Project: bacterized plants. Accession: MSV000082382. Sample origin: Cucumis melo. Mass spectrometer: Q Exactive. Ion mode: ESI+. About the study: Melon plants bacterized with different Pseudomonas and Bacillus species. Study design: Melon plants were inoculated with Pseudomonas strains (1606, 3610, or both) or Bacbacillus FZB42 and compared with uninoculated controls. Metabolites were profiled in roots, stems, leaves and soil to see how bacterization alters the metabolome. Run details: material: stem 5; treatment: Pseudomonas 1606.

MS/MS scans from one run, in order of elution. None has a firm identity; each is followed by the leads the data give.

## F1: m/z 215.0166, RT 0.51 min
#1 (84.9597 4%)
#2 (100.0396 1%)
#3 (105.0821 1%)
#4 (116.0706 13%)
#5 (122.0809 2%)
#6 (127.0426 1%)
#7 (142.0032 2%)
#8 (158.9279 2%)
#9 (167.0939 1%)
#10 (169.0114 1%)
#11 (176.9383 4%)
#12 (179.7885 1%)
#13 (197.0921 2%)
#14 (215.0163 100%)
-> Reads as inorganic or metal-containing ion. A better scan would help confirm this. Confidence 0.78.

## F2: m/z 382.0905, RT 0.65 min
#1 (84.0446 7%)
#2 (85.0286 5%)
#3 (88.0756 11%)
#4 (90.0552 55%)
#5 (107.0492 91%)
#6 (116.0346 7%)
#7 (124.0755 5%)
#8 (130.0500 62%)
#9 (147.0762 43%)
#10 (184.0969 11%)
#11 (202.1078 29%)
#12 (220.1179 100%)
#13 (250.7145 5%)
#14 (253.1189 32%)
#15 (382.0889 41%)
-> C15H21KNO8+; most likely C15H21NO8 as [M+K]+. No structure assigned. Another ion of the same compound would help confirm this. Confidence 0.89.

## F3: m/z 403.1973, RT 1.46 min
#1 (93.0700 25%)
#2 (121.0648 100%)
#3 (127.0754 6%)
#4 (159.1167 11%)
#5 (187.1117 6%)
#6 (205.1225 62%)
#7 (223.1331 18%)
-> Mass differences fit C6H12O6 to 223.1331. Main product ions: 205.1225 C13H17O2+, 121.0648 C8H9O+, 93.0700 C7H9+. C19H31O9+; most likely C19H30O9 as [M+H]+. No structure assigned. Confidence 0.84.
